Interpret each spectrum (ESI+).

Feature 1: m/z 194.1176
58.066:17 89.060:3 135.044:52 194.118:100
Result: Likely formula C11H16NO2 ([M]+, ion C11H16NO2+). Confidence 0.88. RT = 5.0 min.
Peak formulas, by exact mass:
m/z 58.066 C3H8N+ (C8H8O2 lost)
m/z 135.044 C8H7O2+ (C3H9N lost)
m/z 194.118 C11H16NO2+ (precursor)
Candidates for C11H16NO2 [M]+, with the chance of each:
(4-carboxyphenyl)methyl-trimethylazanium, C[N+](C)(C)Cc1ccc(C(=O)O)cc1: 0.57
(3-carboxyphenyl)methyl-trimethylazanium, C[N+](C)(C)Cc1cccc(C(=O)O)c1: 0.06
none of these: 0.37

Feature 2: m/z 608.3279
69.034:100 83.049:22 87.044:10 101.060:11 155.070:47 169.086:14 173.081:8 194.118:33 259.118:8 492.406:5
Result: Tentative composition C28H50NO13+. Confidence 0.87. RT = 3.9 min.
Peak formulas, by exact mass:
m/z 69.034 C4H5O+
m/z 83.049 C5H7O+
m/z 87.044 C4H7O2+
m/z 101.060 C5H9O2+
m/z 155.070 C8H11O3+
m/z 169.086 C9H13O3+
m/z 173.081 C8H13O4+
m/z 194.118 C11H16NO2+
m/z 259.118 C12H19O6+

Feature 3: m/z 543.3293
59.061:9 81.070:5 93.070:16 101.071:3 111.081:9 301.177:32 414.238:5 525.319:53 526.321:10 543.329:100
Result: Tentative composition C30H48NaO7+. Confidence 0.70. RT = 5.0 min.
Peak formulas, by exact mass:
m/z 81.070 C6H9+
m/z 93.070 C7H9+
m/z 111.081 C7H11O+
m/z 301.177 C17H26NaO3+
m/z 525.319 C30H46NaO6+ (H2O lost)
m/z 543.329 C30H48NaO7+ (precursor)

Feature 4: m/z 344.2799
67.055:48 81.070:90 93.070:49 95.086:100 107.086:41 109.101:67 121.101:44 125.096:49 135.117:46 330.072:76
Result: Likely formula C19H34O4 ([M+NH4]+, ion C19H38NO4+). Confidence 0.88. RT = 4.0 min.
Peak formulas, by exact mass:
m/z 67.055 C5H7+
m/z 81.070 C6H9+
m/z 93.070 C7H9+
m/z 95.086 C7H11+
m/z 107.086 C8H11+
m/z 109.101 C8H13+
m/z 121.101 C9H13+
m/z 125.096 C8H13O+
m/z 135.117 C10H15+

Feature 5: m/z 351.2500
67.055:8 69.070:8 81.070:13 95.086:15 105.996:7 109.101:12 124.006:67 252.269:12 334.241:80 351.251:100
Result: Ion formula C19H36NaO4+; adduct and structure open. This ion alone may not settle the call. Much of the strong signal is not assigned to this ion. RT = 3.9 min

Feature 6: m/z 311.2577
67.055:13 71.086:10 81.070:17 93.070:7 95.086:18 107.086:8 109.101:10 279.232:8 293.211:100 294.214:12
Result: Ion formula C19H35O3+; adduct and structure open. Much of the strong signal is not assigned to this ion. RT = 4.2 min

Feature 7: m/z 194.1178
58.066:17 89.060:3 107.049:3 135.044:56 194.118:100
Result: Likely formula C11H16NO2 ([M]+, ion C11H16NO2+). Confidence 0.87. RT = 4.1 min.
Peak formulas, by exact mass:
m/z 58.066 C3H8N+ (C8H8O2 lost)
m/z 107.049 C7H7O+ (C4H9NO lost)
m/z 135.044 C8H7O2+ (C3H9N lost)
m/z 194.118 C11H16NO2+ (precursor)
Candidates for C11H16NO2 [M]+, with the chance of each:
(4-carboxyphenyl)methyl-trimethylazanium, C[N+](C)(C)Cc1ccc(C(=O)O)cc1: 0.57
(3-carboxyphenyl)methyl-trimethylazanium, C[N+](C)(C)Cc1cccc(C(=O)O)c1: 0.06
none of these: 0.37

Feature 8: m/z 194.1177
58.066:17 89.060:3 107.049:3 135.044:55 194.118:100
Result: Likely formula C11H16NO2 ([M]+, ion C11H16NO2+). Confidence 0.87. RT = 4.3 min.
Peak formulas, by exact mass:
m/z 58.066 C3H8N+ (C8H8O2 lost)
m/z 107.049 C7H7O+ (C4H9NO lost)
m/z 135.044 C8H7O2+ (C3H9N lost)
m/z 194.118 C11H16NO2+ (precursor)
Candidates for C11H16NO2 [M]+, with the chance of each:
(4-carboxyphenyl)methyl-trimethylazanium, C[N+](C)(C)Cc1ccc(C(=O)O)cc1: 0.57
(3-carboxyphenyl)methyl-trimethylazanium, C[N+](C)(C)Cc1cccc(C(=O)O)c1: 0.06
none of these: 0.37

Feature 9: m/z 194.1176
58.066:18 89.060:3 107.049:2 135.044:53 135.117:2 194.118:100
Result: Likely formula C11H16NO2 ([M]+, ion C11H16NO2+). Confidence 0.87. RT = 4.7 min.
Peak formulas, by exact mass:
m/z 58.066 C3H8N+ (C8H8O2 lost)
m/z 107.049 C7H7O+ (C4H9NO lost)
m/z 135.044 C8H7O2+ (C3H9N lost)
m/z 135.117 C10H15+ (CHNO2 lost)
m/z 194.118 C11H16NO2+ (precursor)
Candidates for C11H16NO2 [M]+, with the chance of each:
(4-carboxyphenyl)methyl-trimethylazanium, C[N+](C)(C)Cc1ccc(C(=O)O)cc1: 0.57
(3-carboxyphenyl)methyl-trimethylazanium, C[N+](C)(C)Cc1cccc(C(=O)O)c1: 0.06
none of these: 0.37

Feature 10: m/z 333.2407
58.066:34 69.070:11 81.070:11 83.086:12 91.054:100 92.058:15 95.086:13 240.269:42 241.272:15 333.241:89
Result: Ion formula C21H33O3+; adduct and structure open. This scan alone may not settle the call. Confidence 0.93. RT = 4.8 min.
Peak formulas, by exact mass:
m/z 69.070 C5H9+
m/z 81.070 C6H9+
m/z 83.086 C6H11+
m/z 91.054 C7H7+
m/z 95.086 C7H11+
m/z 333.241 C21H33O3+ (precursor)

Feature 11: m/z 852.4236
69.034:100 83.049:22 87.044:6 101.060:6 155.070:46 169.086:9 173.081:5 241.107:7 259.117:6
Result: By mass alone: 101.060 C5H9O2+, 87.044 C4H7O2+, 83.049 C5H7O+, 69.034 C4H5O+. No confident formula. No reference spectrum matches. RT = 4.3 min

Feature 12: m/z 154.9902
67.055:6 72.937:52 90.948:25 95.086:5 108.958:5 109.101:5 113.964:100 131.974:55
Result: Reads as inorganic or metal-containing ion. Confidence 0.80. RT = 4.7 min

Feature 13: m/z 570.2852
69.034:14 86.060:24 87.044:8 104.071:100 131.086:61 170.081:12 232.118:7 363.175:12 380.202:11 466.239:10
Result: Tentative composition C28H45NO9P+. This scan alone may not settle the call. Confidence 0.52. RT = 3.9 min.
Peak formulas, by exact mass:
m/z 69.034 C4H5O+
m/z 86.060 C4H8NO+
m/z 87.044 C4H7O2+
m/z 104.071 C4H10NO2+
m/z 131.086 C10H11+
m/z 170.081 C8H12NO3+
m/z 232.118 C10H18NO5+

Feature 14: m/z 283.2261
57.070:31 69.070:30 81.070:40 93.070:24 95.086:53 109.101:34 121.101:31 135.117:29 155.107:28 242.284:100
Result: Ion formula C17H31O3+; adduct and structure open. This scan alone may not settle the call. Confidence 0.95. RT = 4.6 min.
Peak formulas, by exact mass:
m/z 57.070 C4H9+
m/z 69.070 C5H9+
m/z 81.070 C6H9+
m/z 93.070 C7H9+ (C10H22O3 lost)
m/z 95.086 C7H11+ (C10H20O3 lost)
m/z 109.101 C8H13+ (C9H18O3 lost)
m/z 121.101 C9H13+ (C8H18O3 lost)
m/z 135.117 C10H15+ (C7H16O3 lost)
m/z 155.107 C9H15O2+ (C8H16O lost)

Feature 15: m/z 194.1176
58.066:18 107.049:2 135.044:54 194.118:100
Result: Likely formula C11H16NO2 ([M]+, ion C11H16NO2+). Confidence 0.88. RT = 4.5 min.
Peak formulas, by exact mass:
m/z 58.066 C3H8N+ (C8H8O2 lost)
m/z 107.049 C7H7O+ (C4H9NO lost)
m/z 135.044 C8H7O2+ (C3H9N lost)
m/z 194.118 C11H16NO2+ (precursor)
Candidates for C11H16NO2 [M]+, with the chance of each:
(4-carboxyphenyl)methyl-trimethylazanium, C[N+](C)(C)Cc1ccc(C(=O)O)cc1: 0.57
(3-carboxyphenyl)methyl-trimethylazanium, C[N+](C)(C)Cc1cccc(C(=O)O)c1: 0.06
none of these: 0.37

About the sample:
Source given for the study: environmental samples
MS platform: Q Exactive
Preparation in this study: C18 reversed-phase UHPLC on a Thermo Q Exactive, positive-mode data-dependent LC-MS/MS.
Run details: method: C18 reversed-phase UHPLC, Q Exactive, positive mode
Title: EMP 500 Metabolomics
